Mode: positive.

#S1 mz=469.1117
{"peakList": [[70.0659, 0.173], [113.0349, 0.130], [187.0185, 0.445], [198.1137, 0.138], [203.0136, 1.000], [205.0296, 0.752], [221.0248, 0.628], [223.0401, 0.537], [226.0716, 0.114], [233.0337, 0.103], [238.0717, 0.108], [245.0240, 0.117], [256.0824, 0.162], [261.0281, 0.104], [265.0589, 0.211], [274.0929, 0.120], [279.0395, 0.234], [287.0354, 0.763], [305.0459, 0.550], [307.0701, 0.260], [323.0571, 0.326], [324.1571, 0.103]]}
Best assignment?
Small ions: 113.0349 C4H5N2O2+, 70.0659 C4H8N+. Often a marker: 70.0659 (proline immonium); isomers are possible. No formula scored well. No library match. Elutes at 3.4 min.

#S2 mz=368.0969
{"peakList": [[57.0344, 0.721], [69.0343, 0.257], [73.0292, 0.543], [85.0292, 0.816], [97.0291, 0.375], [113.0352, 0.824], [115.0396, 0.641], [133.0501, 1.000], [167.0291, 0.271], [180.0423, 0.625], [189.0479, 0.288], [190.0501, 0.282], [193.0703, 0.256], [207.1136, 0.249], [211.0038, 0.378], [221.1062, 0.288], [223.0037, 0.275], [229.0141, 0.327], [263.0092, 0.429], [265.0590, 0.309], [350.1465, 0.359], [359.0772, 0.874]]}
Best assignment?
Ion formula probably C16H18NO9+. Estimated probability 0.56. Elutes at 3.4 min.
Peak formulas, by exact mass: 57.0344 C3H5O+ | 69.0343 C4H5O+ | 73.0292 C3H5O2+ | 85.0292 C4H5O2+ | 97.0291 C5H5O2+ | 115.0396 C5H7O3+ | 133.0501 C5H9O4+ | 180.0423 C9H8O4+• | 190.0501 C10H8NO3+ | 221.1062 C12H15NO3+• | 265.0590 C12H11NO6+•

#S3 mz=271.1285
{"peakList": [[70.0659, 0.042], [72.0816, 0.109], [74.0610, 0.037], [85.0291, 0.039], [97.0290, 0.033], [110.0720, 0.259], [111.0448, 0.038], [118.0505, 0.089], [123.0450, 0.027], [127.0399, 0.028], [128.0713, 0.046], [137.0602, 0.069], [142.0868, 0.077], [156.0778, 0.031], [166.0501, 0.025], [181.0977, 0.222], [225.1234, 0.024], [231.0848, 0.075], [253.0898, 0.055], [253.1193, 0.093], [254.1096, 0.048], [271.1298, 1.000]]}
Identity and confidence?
Ion formula probably C12H19N2O5+. Estimated probability 0.56. Elutes at 3.4 min.
Peak formulas, by exact mass: 70.0659 C4H8N+ | 72.0816 C4H10N+ | 74.0610 C3H8NO+ | 85.0291 C4H5O2+ | 97.0290 C5H5O2+ | 111.0448 C6H7O2+ | 118.0505 C4H8NO3+ | 123.0450 C7H7O2+ | 127.0399 C6H7O3+ | 128.0713 C6H10NO2+ | 137.0602 C8H9O2+ | 142.0868 C7H12NO2+ | 166.0501 C8H8NO3+ | 181.0977 C9H13N2O2+ (C3H6O3 lost) | 225.1234 C11H17N2O3+ (CH2O2 lost) | 253.1193 C12H17N2O4+ (H2O lost) | 271.1298 C12H19N2O5+ precursor

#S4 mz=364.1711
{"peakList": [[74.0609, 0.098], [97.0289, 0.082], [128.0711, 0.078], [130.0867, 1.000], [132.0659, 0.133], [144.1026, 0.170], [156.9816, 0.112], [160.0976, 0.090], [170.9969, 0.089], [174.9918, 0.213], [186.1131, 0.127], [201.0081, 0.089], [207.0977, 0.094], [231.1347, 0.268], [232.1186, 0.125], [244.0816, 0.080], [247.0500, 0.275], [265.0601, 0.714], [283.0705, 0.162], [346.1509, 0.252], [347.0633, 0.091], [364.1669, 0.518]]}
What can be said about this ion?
Small ions: 160.0976 C7H14NO3+, 144.1026 C7H14NO2+, 132.0659 C5H10NO3+, 130.0867 C6H12NO2+, 128.0711 C6H10NO2+, 97.0289 C5H5O2+, 74.0609 C3H8NO+. No formula scored well. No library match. Elutes at 3.4 min.

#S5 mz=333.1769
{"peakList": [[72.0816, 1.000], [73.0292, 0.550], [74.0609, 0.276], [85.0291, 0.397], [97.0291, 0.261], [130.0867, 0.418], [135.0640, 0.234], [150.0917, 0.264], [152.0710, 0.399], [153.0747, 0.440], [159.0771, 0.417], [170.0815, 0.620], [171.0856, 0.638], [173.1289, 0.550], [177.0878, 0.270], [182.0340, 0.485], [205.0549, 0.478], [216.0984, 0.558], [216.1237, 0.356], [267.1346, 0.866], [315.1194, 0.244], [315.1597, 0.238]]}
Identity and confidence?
Small ions: 173.1289 C8H17N2O2+, 159.0771 C6H11N2O3+, 152.0710 C8H10NO2+, 150.0917 C9H12NO+, 130.0867 C6H12NO2+, 97.0291 C5H5O2+, 85.0291 C4H5O2+, 74.0609 C3H8NO+, 73.0292 C3H5O2+, 72.0816 C4H10N+. No formula scored well. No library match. Elutes at 3.4 min.

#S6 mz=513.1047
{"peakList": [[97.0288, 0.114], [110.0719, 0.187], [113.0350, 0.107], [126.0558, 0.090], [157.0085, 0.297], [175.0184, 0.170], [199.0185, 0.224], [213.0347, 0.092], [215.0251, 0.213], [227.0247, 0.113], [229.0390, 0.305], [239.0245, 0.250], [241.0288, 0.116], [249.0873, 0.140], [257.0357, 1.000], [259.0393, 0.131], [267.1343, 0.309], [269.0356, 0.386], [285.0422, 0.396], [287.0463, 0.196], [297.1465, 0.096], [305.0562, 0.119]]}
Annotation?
Small ions: 126.0558 C6H8NO2+, 113.0350 C4H5N2O2+, 110.0719 C5H8N3+, 97.0288 C5H5O2+. Often a marker: 110.0719 (histidine immonium); isomers are possible. No formula scored well. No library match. Elutes at 3.4 min.

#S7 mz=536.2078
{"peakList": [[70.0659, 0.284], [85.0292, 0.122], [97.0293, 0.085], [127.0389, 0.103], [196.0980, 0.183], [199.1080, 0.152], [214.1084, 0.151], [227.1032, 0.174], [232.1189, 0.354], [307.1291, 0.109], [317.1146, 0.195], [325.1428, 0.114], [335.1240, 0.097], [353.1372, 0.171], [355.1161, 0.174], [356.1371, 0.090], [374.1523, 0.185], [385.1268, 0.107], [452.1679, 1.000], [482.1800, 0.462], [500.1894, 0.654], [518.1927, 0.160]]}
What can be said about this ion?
Losses from the precursor: 2 H2O to 500.1894, 3 H2O to 482.1800. Small ions: 97.0293 C5H5O2+, 85.0292 C4H5O2+, 70.0659 C4H8N+. Often a marker: 70.0659 (proline immonium); isomers are possible. No formula scored well. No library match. Elutes at 3.4 min.

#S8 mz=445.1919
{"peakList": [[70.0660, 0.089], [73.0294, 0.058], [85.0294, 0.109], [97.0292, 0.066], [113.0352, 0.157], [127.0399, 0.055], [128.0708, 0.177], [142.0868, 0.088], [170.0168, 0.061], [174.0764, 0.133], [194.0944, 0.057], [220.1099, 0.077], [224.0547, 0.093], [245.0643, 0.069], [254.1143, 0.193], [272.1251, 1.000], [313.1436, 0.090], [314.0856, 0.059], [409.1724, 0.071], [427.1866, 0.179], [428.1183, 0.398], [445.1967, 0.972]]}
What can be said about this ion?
Small ions: 142.0868 C7H12NO2+, 128.0708 C6H10NO2+, 127.0399 C6H7O3+, 113.0352 C4H5N2O2+, 97.0292 C5H5O2+, 85.0294 C4H5O2+, 73.0294 C3H5O2+, 70.0660 C4H8N+. No formula scored well. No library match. Elutes at 3.4 min.

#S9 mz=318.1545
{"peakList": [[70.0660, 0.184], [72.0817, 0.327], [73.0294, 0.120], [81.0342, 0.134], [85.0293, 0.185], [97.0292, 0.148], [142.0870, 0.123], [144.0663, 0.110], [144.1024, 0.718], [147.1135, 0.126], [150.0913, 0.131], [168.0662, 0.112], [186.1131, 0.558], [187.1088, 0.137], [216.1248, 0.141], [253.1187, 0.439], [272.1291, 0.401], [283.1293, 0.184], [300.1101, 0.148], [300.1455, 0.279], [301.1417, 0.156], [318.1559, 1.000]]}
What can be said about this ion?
Likely formula C14H23NO7 ([M+H]+, ion C14H24NO7+). Estimated probability 0.85. Elutes at 3.4 min.
Peak formulas, by exact mass: 70.0660 C4H8N+ | 72.0817 C4H10N+ | 73.0294 C3H5O2+ | 81.0342 C5H5O+ | 85.0293 C4H5O2+ | 97.0292 C5H5O2+ | 142.0870 C7H12NO2+ | 144.0663 C6H10NO3+ | 144.1024 C7H14NO2+ | 150.0913 C9H12NO+ | 168.0662 C8H10NO3+ | 186.1131 C9H16NO3+ | 216.1248 C10H18NO4+ | 300.1455 C14H22NO6+ (H2O lost) | 318.1559 C14H24NO7+ precursor

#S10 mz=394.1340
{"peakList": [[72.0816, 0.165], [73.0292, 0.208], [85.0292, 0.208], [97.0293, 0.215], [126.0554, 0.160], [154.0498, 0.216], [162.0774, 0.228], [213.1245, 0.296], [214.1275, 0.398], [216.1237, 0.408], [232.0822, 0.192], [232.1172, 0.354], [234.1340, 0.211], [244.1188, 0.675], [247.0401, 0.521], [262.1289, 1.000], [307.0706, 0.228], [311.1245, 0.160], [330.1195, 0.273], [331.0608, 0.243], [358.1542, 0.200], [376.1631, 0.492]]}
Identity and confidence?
Ion formula probably C15H24NO11+. Estimated probability 0.52. Elutes at 3.4 min.
Peak formulas, by exact mass: 72.0816 C4H10N+ | 73.0292 C3H5O2+ | 85.0292 C4H5O2+ | 97.0293 C5H5O2+ | 126.0554 C6H8NO2+ | 154.0498 C7H8NO3+ | 162.0774 C6H12NO4+ | 216.1237 C10H18NO4+ | 232.0822 C9H14NO6+ | 234.1340 C10H20NO5+ | 244.1188 C11H18NO5+ | 262.1289 C11H20NO6+ | 307.0706 C14H13NO7+• | 330.1195 C14H20NO8+ (CH2O2 + H2O lost)

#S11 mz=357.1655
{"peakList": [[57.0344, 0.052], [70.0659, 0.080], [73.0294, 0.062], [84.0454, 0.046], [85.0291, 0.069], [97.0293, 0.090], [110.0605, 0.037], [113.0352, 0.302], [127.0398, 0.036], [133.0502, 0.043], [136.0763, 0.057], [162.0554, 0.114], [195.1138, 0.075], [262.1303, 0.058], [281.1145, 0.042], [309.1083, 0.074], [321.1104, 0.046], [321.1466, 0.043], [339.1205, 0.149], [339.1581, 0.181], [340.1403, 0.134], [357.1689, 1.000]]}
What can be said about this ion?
Ion formula probably C16H25N2O7+. Estimated probability 0.72. Elutes at 3.4 min.
Peak formulas, by exact mass: 57.0344 C3H5O+ | 70.0659 C4H8N+ | 73.0294 C3H5O2+ | 84.0454 C4H6NO+ | 85.0291 C4H5O2+ | 97.0293 C5H5O2+ | 110.0605 C6H8NO+ | 113.0352 C4H5N2O2+ | 127.0398 C6H7O3+ | 133.0502 C5H9O4+ | 136.0763 C8H10NO+ | 162.0554 C9H8NO2+ | 195.1138 C10H15N2O2+ | 262.1303 C11H20NO6+ (C5H5NO lost) | 281.1145 C13H17N2O5+ (C3H8O2 lost) | 309.1083 C14H17N2O6+ (C2H8O lost) | 321.1466 C16H21N2O5+ (2 H2O lost) | 340.1403 C16H22NO7+ (NH3 lost) | 357.1689 C16H25N2O7+ precursor

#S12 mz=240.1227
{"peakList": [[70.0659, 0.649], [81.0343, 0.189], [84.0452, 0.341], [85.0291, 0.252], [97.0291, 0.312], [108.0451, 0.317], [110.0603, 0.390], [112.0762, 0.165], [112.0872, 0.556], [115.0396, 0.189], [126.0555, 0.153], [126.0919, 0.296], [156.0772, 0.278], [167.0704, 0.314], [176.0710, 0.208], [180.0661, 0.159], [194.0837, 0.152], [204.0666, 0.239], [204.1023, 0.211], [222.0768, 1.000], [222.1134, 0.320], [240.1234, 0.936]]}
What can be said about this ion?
Ion formula probably C12H18NO4+. Estimated probability 0.52. Elutes at 3.4 min.
Peak formulas, by exact mass: 70.0659 C4H8N+ | 81.0343 C5H5O+ | 84.0452 C4H6NO+ | 85.0291 C4H5O2+ | 97.0291 C5H5O2+ | 108.0451 C6H6NO+ | 110.0603 C6H8NO+ | 112.0762 C6H10NO+ | 115.0396 C5H7O3+ | 126.0555 C6H8NO2+ | 126.0919 C7H12NO+ | 167.0704 C9H11O3+ (C3H7NO lost) | 176.0710 C10H10NO2+ (C2H8O2 lost) | 180.0661 C9H10NO3+ (C3H8O lost) | 204.1023 C12H14NO2+ (2 H2O lost) | 222.1134 C12H16NO3+ (H2O lost) | 240.1234 C12H18NO4+ precursor

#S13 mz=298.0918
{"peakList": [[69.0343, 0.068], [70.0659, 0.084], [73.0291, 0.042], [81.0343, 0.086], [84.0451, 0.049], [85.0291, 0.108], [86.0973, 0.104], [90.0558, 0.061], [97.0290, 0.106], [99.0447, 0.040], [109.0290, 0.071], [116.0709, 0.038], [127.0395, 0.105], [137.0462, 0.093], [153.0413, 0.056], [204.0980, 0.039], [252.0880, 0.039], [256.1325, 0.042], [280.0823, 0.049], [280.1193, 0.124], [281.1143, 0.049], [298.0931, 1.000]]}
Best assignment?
Ion formula probably C13H16NO7+. Estimated probability 0.82. Elutes at 3.4 min.
Peak formulas, by exact mass: 69.0343 C4H5O+ | 70.0659 C4H8N+ | 73.0291 C3H5O2+ | 81.0343 C5H5O+ | 84.0451 C4H6NO+ | 85.0291 C4H5O2+ | 86.0973 C5H12N+ | 90.0558 C3H8NO2+ | 97.0290 C5H5O2+ | 99.0447 C5H7O2+ | 109.0290 C6H5O2+ | 116.0709 C5H10NO2+ | 127.0395 C6H7O3+ | 252.0880 C12H14NO5+ (CH2O2 lost) | 280.0823 C13H14NO6+ (H2O lost) | 298.0931 C13H16NO7+ precursor

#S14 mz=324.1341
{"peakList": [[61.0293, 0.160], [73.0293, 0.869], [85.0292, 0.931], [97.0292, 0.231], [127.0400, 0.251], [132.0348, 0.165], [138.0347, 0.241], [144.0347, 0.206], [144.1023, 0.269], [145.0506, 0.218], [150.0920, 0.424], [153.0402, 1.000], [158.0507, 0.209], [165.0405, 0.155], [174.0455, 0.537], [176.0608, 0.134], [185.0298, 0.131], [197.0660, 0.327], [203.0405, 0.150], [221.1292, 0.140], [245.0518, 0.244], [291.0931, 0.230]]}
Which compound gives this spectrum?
Small ions: 150.0920 C9H12NO+, 144.1023 C7H14NO2+, 127.0400 C6H7O3+, 97.0292 C5H5O2+, 85.0292 C4H5O2+, 73.0293 C3H5O2+. No formula scored well. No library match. Elutes at 3.4 min.

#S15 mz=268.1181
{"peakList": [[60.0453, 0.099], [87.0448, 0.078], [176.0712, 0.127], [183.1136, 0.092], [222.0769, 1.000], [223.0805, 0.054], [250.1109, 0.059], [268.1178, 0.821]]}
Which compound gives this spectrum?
Ion formula probably C13H18NO5+. Estimated probability 0.72. Elutes at 3.4 min.
Peak formulas, by exact mass: 60.0453 C2H6NO+ | 87.0448 C4H7O2+ | 176.0712 C10H10NO2+ (C3H8O3 lost) | 222.0769 C11H12NO4+ (C2H6O lost) | 268.1178 C13H18NO5+ precursor

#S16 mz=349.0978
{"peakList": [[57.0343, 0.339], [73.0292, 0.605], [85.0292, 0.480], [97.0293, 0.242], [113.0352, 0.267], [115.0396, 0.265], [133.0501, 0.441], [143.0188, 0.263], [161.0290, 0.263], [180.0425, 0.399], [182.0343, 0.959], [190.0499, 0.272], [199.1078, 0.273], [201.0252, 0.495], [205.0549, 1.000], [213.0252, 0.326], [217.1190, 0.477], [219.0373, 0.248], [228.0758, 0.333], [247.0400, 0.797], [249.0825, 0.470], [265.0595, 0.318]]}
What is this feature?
Small ions: 133.0501 C5H9O4+, 115.0396 C5H7O3+, 113.0352 C4H5N2O2+, 97.0293 C5H5O2+, 85.0292 C4H5O2+, 73.0292 C3H5O2+, 57.0343 C3H5O+. No formula scored well. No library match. Elutes at 3.4 min.

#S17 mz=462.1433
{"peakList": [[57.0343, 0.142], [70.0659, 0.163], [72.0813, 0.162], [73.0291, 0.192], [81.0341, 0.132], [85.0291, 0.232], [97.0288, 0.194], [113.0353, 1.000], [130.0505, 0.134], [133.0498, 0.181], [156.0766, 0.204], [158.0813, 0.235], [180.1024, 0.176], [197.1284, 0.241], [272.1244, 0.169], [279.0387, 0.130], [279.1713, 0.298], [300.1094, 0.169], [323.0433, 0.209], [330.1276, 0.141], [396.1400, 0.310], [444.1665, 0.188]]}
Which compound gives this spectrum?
Small ions: 130.0505 C5H8NO3+, 113.0353 C4H5N2O2+, 97.0288 C5H5O2+, 85.0291 C4H5O2+, 81.0341 C5H5O+, 73.0291 C3H5O2+, 72.0813 C4H10N+, 70.0659 C4H8N+, 57.0343 C3H5O+. Often a marker: 70.0659 (proline immonium); isomers are possible. No formula scored well. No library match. Elutes at 3.4 min.

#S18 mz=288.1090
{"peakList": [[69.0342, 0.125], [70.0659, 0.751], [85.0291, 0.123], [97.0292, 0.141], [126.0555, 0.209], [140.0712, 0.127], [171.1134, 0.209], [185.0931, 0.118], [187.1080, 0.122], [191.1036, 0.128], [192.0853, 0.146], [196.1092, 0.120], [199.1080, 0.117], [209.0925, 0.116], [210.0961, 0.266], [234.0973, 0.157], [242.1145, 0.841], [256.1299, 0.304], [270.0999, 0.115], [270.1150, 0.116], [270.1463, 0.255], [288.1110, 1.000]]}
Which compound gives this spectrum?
Losses from the precursor: H2O to 270.0999, C8H13NO5 to 85.0291. Small ions: 140.0712 C7H10NO2+, 126.0555 C6H8NO2+, 97.0292 C5H5O2+, 85.0291 C4H5O2+, 70.0659 C4H8N+, 69.0342 C4H5O+. Often a marker: 70.0659 (proline immonium); isomers are possible. No formula scored well. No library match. Elutes at 3.4 min.

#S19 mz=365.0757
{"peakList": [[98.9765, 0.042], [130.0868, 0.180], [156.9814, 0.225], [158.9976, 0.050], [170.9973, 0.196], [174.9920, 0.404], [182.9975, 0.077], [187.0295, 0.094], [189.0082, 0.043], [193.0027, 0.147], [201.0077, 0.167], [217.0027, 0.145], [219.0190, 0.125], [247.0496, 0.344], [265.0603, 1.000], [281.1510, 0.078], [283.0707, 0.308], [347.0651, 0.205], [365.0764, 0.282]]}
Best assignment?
Losses from the precursor: C6H10O4 to 219.0190. Small ions: 130.0868 C6H12NO2+. No formula scored well. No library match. Elutes at 3.4 min.

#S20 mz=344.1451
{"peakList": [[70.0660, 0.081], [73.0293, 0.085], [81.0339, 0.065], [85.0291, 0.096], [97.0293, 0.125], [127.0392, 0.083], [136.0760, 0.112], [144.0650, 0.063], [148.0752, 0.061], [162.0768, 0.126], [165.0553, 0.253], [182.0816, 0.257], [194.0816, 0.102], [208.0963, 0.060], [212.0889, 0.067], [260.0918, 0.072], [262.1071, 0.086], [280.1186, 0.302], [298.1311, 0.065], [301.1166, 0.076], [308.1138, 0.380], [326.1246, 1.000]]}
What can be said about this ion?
Small ions: 162.0768 C6H12NO4+, 136.0760 C8H10NO+, 127.0392 C6H7O3+, 97.0293 C5H5O2+, 85.0291 C4H5O2+, 81.0339 C5H5O+, 73.0293 C3H5O2+, 70.0660 C4H8N+. No formula scored well. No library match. Elutes at 3.4 min.

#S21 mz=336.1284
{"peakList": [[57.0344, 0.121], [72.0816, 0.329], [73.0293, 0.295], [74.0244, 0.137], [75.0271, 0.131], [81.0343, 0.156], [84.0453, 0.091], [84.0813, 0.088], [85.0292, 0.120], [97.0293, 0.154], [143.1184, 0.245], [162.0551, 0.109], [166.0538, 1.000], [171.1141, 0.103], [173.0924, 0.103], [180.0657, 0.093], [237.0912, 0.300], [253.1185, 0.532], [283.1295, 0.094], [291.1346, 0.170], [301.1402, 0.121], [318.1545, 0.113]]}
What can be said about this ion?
Small ions: 173.0924 C7H13N2O3+, 171.1141 C8H15N2O2+, 143.1184 C7H15N2O+, 97.0293 C5H5O2+, 85.0292 C4H5O2+, 84.0813 C5H10N+, 84.0453 C4H6NO+, 81.0343 C5H5O+, 74.0244 C2H4NO2+, 73.0293 C3H5O2+, 72.0816 C4H10N+, 57.0344 C3H5O+. No formula scored well. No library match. Elutes at 3.4 min.

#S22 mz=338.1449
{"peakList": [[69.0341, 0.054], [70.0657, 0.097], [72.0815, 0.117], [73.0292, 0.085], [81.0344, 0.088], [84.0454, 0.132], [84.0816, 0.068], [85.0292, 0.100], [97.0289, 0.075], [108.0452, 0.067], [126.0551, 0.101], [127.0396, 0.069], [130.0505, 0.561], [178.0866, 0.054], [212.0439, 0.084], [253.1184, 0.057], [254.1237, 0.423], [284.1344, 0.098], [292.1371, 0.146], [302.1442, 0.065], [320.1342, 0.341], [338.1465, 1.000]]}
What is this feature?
Small ions: 130.0505 C5H8NO3+, 127.0396 C6H7O3+, 126.0551 C6H8NO2+, 108.0452 C6H6NO+, 97.0289 C5H5O2+, 85.0292 C4H5O2+, 84.0816 C5H10N+, 81.0344 C5H5O+, 73.0292 C3H5O2+, 72.0815 C4H10N+, 70.0657 C4H8N+, 69.0341 C4H5O+. Often a marker: 70.0657 (proline immonium); isomers are possible. No formula scored well. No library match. Elutes at 3.4 min.

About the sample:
Source given for the study: cereal vinegar sediment (food)
Acquired on: Q Exactive HF-X
Preparation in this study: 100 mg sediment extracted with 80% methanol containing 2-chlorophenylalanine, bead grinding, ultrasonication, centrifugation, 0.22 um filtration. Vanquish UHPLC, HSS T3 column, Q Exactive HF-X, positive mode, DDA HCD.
Sample: extract: 80% methanol; material: cereal vinegar sediment; method: positive mode, HSS T3, Q Exactive HF-X
Study: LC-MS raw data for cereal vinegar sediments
